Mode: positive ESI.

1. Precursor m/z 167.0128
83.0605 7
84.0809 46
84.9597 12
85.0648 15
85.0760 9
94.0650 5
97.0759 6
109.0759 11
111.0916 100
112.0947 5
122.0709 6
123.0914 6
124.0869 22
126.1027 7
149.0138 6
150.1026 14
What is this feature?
Reads as calcium adduct ion (CaC5H7N2O2+). A better scan would help confirm this. (p = 0.87). Elutes at 0.2 min.

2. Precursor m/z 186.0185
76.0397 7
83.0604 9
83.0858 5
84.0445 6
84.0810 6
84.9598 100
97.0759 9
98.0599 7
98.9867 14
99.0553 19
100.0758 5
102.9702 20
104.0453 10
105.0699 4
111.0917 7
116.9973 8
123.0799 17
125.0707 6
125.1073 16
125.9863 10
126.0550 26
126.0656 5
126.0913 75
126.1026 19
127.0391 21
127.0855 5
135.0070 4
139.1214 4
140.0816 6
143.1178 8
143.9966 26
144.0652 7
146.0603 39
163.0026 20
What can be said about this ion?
Reads as calcium adduct ion (CaC4H8N3O3+). (p = 0.56). Elutes at 0.2 min.

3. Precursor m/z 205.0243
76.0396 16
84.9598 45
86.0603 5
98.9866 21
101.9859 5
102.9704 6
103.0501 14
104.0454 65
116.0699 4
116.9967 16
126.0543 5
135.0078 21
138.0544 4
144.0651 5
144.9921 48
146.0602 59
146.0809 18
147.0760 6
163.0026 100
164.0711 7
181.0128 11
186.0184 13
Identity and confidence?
Reads as calcium adduct ion (CaC3H9N4O4+). (p = 0.54). Elutes at 0.2 min.

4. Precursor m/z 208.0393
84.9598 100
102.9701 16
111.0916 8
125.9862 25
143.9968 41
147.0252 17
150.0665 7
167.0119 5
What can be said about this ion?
Reads as calcium adduct ion (CaC7H10N3O2+). (p = 0.80). Elutes at 0.2 min.

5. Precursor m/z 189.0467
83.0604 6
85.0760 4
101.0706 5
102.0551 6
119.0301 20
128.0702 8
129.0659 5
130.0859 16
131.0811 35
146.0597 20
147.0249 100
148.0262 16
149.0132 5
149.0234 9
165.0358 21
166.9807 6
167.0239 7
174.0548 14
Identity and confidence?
No annotation. Elutes at 0.2 min.

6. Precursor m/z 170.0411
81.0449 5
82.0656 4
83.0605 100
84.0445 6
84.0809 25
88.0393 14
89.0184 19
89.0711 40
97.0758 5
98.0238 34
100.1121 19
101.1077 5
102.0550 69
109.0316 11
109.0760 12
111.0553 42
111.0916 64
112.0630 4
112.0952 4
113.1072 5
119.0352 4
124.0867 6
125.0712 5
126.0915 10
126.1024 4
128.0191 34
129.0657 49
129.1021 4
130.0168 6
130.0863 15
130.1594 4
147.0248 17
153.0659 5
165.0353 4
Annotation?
No annotation. Elutes at 0.2 min.

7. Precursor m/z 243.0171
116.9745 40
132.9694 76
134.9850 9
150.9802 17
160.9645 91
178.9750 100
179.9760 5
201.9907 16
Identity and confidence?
Likely inorganic or metal-containing ion. (p = 0.80). Elutes at 0.3 min.

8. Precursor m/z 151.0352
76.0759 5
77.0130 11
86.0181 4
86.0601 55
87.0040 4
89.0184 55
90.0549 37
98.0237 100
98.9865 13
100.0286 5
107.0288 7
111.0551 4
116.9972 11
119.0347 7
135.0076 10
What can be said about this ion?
Reads as magnesium adduct ion (MgC5H7N2O2+). A better scan would help confirm this. (p = 0.76). Elutes at 0.3 min.

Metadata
Instrument: Q Exactive
Run type: blank
Method: C18 RP-UHPLC, Q Exactive, positive mode
